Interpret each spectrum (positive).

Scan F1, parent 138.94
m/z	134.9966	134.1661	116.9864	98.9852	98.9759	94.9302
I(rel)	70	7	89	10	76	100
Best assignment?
Likely inorganic or metal-containing ion. Confidence 0.80. Observed at 895 s.

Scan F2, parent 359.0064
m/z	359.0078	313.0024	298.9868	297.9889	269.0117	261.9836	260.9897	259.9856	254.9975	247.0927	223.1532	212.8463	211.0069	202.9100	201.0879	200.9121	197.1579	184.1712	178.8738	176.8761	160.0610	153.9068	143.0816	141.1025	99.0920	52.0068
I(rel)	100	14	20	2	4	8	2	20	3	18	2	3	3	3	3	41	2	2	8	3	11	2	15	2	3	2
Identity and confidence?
Small ions: 143.0816 C6H11N2O2+, 99.0920 C5H11N2+. Observed at 895 s.

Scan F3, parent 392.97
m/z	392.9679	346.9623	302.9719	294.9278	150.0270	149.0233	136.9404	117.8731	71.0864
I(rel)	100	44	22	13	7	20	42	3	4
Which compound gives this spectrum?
Likely inorganic or metal-containing ion. Confidence 0.80. Observed at 896 s.

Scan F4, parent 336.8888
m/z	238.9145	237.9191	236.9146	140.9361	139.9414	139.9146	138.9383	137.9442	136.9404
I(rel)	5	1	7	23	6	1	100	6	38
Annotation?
Likely inorganic or metal-containing ion. Confidence 0.80. Observed at 898 s.

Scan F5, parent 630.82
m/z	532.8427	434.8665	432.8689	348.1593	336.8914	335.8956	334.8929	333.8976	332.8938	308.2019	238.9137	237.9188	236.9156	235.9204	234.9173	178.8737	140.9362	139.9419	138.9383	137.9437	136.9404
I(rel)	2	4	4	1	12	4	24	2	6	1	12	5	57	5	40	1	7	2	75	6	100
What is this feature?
Likely inorganic or metal-containing ion. Confidence 0.80. Observed at 899 s.

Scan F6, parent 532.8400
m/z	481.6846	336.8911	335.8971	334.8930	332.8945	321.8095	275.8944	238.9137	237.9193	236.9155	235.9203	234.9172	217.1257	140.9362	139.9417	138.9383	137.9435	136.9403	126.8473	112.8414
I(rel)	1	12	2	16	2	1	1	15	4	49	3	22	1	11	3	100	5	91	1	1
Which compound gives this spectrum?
Likely inorganic or metal-containing ion. Confidence 0.80. Observed at 899 s.

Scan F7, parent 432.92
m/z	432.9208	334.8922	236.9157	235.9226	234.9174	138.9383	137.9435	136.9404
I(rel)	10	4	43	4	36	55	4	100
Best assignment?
Likely inorganic or metal-containing ion. Confidence 0.80. Observed at 900 s.

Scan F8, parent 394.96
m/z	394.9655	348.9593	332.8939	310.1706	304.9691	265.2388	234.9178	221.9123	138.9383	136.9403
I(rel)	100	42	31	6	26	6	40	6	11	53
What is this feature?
Likely inorganic or metal-containing ion. Confidence 0.65. Observed at 901 s.

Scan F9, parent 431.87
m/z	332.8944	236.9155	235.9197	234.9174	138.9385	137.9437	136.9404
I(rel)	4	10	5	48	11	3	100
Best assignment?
Likely inorganic or metal-containing ion. Confidence 0.80. Observed at 901 s.

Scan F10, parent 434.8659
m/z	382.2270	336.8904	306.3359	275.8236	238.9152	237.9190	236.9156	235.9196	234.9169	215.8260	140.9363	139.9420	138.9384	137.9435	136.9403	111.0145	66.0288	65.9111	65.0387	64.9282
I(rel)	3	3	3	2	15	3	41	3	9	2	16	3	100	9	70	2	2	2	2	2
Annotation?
Likely inorganic or metal-containing ion. Confidence 0.80. Observed at 904 s.

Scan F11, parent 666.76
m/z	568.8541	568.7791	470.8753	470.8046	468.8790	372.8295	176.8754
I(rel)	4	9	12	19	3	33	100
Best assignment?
Likely inorganic or metal-containing ion. Confidence 0.80. Observed at 906 s.

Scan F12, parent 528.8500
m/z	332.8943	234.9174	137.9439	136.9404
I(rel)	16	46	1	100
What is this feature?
Likely inorganic or metal-containing ion. Confidence 0.80. Observed at 907 s.

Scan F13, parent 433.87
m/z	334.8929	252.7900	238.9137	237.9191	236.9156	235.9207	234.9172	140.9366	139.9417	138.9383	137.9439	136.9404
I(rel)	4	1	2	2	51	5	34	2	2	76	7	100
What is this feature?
Likely inorganic or metal-containing ion. Confidence 0.80. Observed at 908 s.

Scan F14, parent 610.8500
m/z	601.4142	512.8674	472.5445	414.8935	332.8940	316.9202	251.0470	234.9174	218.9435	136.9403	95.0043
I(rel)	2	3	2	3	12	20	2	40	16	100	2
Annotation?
Likely inorganic or metal-containing ion. Confidence 0.80. Observed at 908 s.

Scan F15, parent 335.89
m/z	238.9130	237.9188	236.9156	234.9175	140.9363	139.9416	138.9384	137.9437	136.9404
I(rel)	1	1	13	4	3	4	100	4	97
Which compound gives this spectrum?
Likely inorganic or metal-containing ion. Confidence 0.80. Observed at 910 s.

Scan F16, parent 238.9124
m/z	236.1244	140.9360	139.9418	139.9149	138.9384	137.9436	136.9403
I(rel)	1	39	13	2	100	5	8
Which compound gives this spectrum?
Likely inorganic or metal-containing ion. Confidence 0.80. Observed at 911 s.

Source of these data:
Organism: Microbacterium_sp
MS platform: Q Exactive
Study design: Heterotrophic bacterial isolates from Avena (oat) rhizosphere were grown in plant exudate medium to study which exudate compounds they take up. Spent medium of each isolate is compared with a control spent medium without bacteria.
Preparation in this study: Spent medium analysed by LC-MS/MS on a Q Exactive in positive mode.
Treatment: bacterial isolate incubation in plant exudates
Material: spent medium
Method: Q Exactive, positive mode, LC-MS/MS
Strain: URHA0036
Project: Avena isolates exudates uptake
